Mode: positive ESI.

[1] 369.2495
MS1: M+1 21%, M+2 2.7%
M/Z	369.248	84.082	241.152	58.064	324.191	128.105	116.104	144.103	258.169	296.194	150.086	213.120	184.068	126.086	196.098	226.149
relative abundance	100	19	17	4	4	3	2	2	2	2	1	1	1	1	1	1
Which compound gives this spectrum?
Tentative composition C18H33N4O4+. (p = 0.81). tR 489 s.

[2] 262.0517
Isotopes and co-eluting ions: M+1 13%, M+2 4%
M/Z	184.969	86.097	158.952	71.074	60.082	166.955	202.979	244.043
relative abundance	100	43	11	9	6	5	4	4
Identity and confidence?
Fragments with one fitting formula: 60.082 C3H10N+. tR 512 s.

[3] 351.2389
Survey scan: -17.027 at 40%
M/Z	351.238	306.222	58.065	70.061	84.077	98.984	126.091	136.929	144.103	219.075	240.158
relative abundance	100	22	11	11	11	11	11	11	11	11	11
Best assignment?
Tentative composition C18H31N4O3+. This ion alone may not settle the call. tR 488 s.

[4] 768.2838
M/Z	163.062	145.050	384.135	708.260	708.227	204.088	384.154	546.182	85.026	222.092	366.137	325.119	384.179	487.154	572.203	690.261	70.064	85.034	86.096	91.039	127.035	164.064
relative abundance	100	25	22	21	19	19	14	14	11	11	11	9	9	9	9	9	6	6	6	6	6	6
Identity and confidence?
Mass differences fit C2H4O2 to 708.260. Fragments with one fitting formula: 91.039 C3H7O3+, 86.096 C5H12N+, 70.064 C4H8N+. tR 515 s.

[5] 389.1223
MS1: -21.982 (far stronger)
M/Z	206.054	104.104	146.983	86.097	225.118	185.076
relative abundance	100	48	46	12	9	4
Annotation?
Tentative composition C10H28N2NaO8P2+. This ion alone may not settle the call. (p = 0.56). tR 500 s.

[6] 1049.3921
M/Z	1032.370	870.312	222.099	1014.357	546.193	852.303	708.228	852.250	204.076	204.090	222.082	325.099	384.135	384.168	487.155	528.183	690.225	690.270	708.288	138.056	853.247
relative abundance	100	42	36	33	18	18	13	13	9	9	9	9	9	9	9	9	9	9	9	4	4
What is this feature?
Tentative composition C38H69N2O31+. This ion alone may not settle the call. (p = 0.67). tR 500 s.

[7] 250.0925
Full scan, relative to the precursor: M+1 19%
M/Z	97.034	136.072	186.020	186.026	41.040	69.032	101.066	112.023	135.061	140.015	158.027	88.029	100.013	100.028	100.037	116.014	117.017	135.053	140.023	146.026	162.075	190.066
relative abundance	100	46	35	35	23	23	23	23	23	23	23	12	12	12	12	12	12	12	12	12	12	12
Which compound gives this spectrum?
Tentative composition C10H12N5O3+. This scan alone may not settle the call. Much of the strong signal is not assigned to this ion. tR 511 s.

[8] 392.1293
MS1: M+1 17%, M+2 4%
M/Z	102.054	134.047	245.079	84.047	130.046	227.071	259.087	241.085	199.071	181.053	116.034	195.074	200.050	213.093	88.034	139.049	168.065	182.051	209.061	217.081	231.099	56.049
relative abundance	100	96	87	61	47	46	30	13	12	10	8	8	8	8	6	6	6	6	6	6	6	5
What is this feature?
Fragments with one fitting formula: 116.034 C4H6NO3+, 102.054 C4H8NO2+. tR 488 s.

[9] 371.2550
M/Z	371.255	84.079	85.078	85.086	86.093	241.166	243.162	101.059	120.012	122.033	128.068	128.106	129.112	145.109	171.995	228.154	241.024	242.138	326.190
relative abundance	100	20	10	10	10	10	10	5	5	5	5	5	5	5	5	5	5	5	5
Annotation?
Tentative composition C18H33N4O4+. What was isolated is the M+2 isotope of that ion. (p = 0.69). tR 490 s.

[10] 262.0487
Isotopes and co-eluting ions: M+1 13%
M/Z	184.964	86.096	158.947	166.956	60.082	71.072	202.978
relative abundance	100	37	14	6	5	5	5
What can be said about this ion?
Formula candidates: C9H13NO6P+ (score 0.63, explains 77%). If right, neutral C9H12NO6P, [M+H]+. Fragments with one fitting formula: 86.096 C5H12N+, 60.082 C3H10N+. Often a marker: 86.096 (leucine or isoleucine immonium); isomers are possible. tR 492 s.

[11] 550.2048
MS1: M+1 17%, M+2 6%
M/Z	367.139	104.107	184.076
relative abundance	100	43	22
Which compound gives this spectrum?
Formula candidates: C30H32NO9+ (score 0.13, explains 96%). Fragments with one fitting formula: 104.107 C5H14NO+. Often a marker: 104.107 (choline); isomers are possible. tR 499 s.

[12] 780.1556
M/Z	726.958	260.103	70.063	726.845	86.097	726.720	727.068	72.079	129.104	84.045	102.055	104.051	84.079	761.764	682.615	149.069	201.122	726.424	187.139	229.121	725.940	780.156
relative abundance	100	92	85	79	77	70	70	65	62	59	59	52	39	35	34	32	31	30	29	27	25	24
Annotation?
Fragments with one fitting formula: 129.104 C6H13N2O+, 102.055 C4H8NO2+, 86.097 C5H12N+, 84.045 C4H6NO+, 72.079 C4H10N+. Often a marker: 86.097 (leucine or isoleucine immonium), 84.045 (glutamate or glutamine fragment); isomers are possible. The spectrum may be mixed. tR 521 s.

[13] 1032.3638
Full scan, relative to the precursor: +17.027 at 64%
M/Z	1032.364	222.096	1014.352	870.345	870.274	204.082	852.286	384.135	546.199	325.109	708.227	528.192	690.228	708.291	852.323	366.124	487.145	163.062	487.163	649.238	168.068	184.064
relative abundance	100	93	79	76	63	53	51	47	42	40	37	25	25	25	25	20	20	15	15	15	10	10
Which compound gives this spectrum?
Ion C38H66NO31+, likely [M+H]+ of C38H65NO31; structure open. Class: Organooxygen compounds. (p = 0.74). tR 501 s.
Candidates for C38H65NO31 [M+H]+, with the chance of each: CC(=O)NC1C(O)OC(CO)C(OC2OC(COC3OC(COC4OC(CO)C(O)C(O)C4O)C(O)C(OC4OC(CO)C(O)C(O)C4O)C3O)C(O)C(O)C2O)C1OC1OC(CO)C(O)C(O)C1O, p=7% | CC(=O)NC1C(OC2C(O)C(COC3OC(CO)C(O)C(O)C3O)OC(OCC3OC(OCC4OC(O)C(O)C(OC5OC(CO)C(O)C(O)C5O)C4O)C(O)C(O)C3O)C2O)OC(CO)C(O)C1O, p=4% | CC(=O)NC1C(O)OC(COC2OC(CO)C(O)C(OC3OC(CO)C(O)C(O)C3O)C2OC2OC(CO)C(O)C(O)C2O)C(OC2OC(C(O)CO)C(O)C2OC2OC(C(O)CO)C(O)C2O)C1O, p=4% | CC(=O)NC1C(O)OC(CO)C(OC2OC(COC3OC(COC4OC(CO)C(O)C(O)C4O)C(O)C(OC4OC(CO)C(O)C(O)C4O)C3O)C(O)C(OC3OC(CO)C(O)C(O)C3O)C2O)C1O, p=3% | none of these, p=82%

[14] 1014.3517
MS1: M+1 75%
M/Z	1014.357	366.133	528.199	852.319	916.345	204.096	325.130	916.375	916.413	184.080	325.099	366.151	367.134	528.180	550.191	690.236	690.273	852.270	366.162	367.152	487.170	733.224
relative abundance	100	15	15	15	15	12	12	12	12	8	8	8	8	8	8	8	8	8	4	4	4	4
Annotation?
Tentative composition C38H64NO30+. This ion alone may not settle the call. (p = 0.67). tR 500 s.

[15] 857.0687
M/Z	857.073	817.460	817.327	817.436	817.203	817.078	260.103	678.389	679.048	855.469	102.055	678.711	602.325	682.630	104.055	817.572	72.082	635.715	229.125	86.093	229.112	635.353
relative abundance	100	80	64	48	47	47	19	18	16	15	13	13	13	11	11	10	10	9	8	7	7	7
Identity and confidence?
Fragments with one fitting formula: 102.055 C4H8NO2+, 72.082 C4H10N+. The spectrum may be mixed. tR 520 s.

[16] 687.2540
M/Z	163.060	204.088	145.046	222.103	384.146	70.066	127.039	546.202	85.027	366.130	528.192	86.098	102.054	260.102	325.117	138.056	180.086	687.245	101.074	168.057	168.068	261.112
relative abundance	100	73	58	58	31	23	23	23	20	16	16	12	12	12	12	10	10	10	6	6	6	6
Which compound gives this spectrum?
Fragments with one fitting formula: 102.054 C4H8NO2+, 70.066 C4H8N+. Often a marker: 70.066 (proline immonium); isomers are possible. tR 514 s.

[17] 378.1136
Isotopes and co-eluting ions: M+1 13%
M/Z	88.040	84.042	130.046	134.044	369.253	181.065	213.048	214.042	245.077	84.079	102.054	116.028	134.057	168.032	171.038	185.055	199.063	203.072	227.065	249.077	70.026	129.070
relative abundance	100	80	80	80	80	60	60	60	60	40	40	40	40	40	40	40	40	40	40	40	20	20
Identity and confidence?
Tentative composition C13H20N3O10+. (p = 0.56). tR 489 s.
Candidates for C13H19N3O10 [M+H]+, with the chance of each: Glu-Asp-Asp, NC(CCC(=O)O)C(=O)NC(CC(=O)O)C(=O)NC(CC(=O)O)C(=O)O, p=22% | Asp-Asp-Glu, NC(CC(=O)O)C(=O)NC(CC(=O)O)C(=O)NC(CCC(=O)O)C(=O)O, p=7% | Asp-Glu-Asp, NC(CC(=O)O)C(=O)NC(CCC(=O)O)C(=O)NC(CC(=O)O)C(=O)O, p=6% | none of these, p=65%

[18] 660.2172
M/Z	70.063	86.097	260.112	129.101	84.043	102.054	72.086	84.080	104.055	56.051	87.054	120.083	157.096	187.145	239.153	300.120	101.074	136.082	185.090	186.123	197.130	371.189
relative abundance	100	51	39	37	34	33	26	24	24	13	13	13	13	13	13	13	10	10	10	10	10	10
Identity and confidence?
Fragments with one fitting formula: 102.054 C4H8NO2+, 87.054 C3H7N2O+, 86.097 C5H12N+, 84.080 C5H10N+, 56.051 C3H6N+. Often a marker: 86.097 (leucine or isoleucine immonium), 84.080 (lysine or pipecolate immonium); isomers are possible. The spectrum may be mixed. tR 521 s.

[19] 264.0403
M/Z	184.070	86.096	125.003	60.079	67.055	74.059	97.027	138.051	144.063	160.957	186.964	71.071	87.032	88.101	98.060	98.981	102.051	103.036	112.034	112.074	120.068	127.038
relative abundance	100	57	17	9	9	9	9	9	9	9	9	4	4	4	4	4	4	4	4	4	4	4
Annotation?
Tentative composition C5H16NO7P2+. Much of the strong signal is not assigned to this ion. tR 489 s.

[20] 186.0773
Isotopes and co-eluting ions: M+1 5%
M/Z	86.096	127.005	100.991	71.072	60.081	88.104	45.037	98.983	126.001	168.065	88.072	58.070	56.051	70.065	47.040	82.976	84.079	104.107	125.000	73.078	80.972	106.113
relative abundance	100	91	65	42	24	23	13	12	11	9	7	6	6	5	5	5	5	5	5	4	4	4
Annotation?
Mass differences fit C3H9N to 127.005. Fragments with one fitting formula: 70.065 C4H8N+, 60.081 C3H10N+, 56.051 C3H6N+. tR 492 s.

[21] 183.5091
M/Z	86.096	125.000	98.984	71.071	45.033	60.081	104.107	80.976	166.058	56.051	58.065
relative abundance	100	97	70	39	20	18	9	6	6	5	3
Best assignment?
No annotation. tR 500 s.

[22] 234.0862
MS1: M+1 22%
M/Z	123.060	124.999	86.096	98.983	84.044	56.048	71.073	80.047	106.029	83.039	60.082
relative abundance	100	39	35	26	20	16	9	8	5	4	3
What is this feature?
Fragments with one fitting formula: 86.096 C5H12N+, 84.044 C4H6NO+. Often a marker: 86.096 (leucine or isoleucine immonium), 84.044 (glutamate or glutamine fragment); isomers are possible. tR 493 s.

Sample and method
Source: Homo sapiens
Acquired on: ABI Sciex 6600 TripleTOF
Genotype: circLARP2 knockout
Material: Cultured cells
Strain: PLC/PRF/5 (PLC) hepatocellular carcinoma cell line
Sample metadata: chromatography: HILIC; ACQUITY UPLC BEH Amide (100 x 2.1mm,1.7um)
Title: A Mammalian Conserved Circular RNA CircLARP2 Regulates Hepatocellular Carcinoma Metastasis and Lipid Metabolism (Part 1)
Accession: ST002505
